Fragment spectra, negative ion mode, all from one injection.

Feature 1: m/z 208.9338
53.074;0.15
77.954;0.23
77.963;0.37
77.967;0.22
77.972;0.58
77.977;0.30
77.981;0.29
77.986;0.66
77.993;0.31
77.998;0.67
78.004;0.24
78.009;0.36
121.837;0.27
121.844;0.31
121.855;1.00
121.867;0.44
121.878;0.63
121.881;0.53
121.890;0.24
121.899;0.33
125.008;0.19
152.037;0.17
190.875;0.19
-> Likely inorganic or metal-containing ion. Retention 10.4 min.

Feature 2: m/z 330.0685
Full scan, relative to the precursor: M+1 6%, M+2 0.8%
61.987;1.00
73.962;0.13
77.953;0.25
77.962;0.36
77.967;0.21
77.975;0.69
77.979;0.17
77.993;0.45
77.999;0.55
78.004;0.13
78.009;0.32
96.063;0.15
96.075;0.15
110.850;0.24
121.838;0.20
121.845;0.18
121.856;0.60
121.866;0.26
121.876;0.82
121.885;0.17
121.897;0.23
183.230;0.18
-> Likely inorganic or metal-containing ion. Retention 7.7 min.

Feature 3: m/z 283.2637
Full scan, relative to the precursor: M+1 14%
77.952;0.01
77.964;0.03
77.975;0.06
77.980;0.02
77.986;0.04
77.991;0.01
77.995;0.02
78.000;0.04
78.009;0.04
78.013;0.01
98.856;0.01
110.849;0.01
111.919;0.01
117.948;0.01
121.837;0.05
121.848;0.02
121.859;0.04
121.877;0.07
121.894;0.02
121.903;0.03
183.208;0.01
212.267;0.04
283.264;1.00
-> Best ion formula, uncertain: C18H35O2-. Retention 3.5 min.

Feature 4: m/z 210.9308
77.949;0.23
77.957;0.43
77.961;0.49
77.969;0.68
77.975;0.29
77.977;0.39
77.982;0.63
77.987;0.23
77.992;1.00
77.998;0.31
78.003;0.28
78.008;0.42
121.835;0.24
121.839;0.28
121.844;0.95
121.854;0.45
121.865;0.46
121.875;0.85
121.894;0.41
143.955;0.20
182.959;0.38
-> Likely inorganic or metal-containing ion. Retention 10.5 min.

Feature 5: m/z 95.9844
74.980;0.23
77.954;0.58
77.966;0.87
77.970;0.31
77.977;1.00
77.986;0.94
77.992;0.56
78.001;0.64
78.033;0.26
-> Likely inorganic or metal-containing ion. Retention 25.9 min.

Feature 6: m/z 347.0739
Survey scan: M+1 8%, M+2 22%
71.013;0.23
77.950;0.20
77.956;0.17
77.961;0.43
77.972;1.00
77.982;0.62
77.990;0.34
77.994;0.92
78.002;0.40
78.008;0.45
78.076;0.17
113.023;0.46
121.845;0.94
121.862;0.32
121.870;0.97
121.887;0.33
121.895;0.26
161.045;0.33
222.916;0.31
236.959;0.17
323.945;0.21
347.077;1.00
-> Likely inorganic or metal-containing ion. Retention 10.8 min.

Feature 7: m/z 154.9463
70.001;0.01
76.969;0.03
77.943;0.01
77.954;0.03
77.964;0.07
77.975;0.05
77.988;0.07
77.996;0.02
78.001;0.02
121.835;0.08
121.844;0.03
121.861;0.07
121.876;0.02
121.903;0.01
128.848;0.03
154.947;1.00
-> Likely inorganic or metal-containing ion. Retention 22.3 min.

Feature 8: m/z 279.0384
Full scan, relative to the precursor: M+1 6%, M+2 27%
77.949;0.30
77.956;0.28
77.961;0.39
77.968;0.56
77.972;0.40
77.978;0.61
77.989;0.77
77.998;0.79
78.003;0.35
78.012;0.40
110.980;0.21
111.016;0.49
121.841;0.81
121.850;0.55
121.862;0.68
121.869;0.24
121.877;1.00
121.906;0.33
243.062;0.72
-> Likely inorganic or metal-containing ion. Retention 6.7 min.

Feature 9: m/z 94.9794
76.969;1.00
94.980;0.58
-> Likely inorganic or metal-containing ion. Retention 18.0 min.

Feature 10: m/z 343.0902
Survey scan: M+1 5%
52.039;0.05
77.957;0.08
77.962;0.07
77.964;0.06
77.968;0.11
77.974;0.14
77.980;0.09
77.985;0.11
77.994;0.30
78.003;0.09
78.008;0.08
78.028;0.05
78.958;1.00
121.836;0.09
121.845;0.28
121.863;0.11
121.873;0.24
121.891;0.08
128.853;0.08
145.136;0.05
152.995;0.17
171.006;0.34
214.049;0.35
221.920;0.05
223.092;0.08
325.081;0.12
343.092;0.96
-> Ion formula C10H20N2O9P-; adduct and structure open. This scan alone may not settle the call. Retention 12.0 min.

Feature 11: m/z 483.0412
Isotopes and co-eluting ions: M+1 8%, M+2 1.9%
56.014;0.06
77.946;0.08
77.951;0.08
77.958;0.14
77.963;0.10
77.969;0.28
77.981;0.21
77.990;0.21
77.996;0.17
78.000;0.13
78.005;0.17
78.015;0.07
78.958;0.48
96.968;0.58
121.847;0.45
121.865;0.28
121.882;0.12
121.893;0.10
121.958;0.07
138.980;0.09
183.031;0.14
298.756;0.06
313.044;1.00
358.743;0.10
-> Likely inorganic or metal-containing ion. Retention 12.6 min.

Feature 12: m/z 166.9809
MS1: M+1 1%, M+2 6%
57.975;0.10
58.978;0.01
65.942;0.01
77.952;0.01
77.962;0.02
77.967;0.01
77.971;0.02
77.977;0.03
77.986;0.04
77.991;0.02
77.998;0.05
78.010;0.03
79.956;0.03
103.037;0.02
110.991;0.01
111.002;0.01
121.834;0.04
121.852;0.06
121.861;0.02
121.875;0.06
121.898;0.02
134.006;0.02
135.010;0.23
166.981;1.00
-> Likely inorganic or metal-containing ion. Retention 3.9 min.

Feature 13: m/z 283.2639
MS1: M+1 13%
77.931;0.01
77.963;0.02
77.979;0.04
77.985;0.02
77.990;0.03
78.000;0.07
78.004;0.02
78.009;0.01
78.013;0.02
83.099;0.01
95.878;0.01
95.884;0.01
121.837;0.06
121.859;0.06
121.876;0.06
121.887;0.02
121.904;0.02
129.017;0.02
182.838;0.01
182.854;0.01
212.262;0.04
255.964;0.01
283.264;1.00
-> Best ion formula, uncertain: C18H35O2-. Retention 2.2 min.

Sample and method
Organism or sample type: Mus musculus
Acquired on: Thermo Q Exactive HF hybrid Orbitrap
Preparation in this study: Cell pellets extracted with 80% methanol plus amino acid standards, bead homogenized, dried, reconstituted in water; ZIC-pHILIC column, Q Exactive HF, polarity switching data-dependent acquisition.
Treatment: DRP-104 (sirpiglenastat, DON pro-drug)
Material: cultured cells
Sample metadata: chromatography: HILIC; SeQuant ZIC- pHILIC (150 x 2.1mm, 5um)
Dataset: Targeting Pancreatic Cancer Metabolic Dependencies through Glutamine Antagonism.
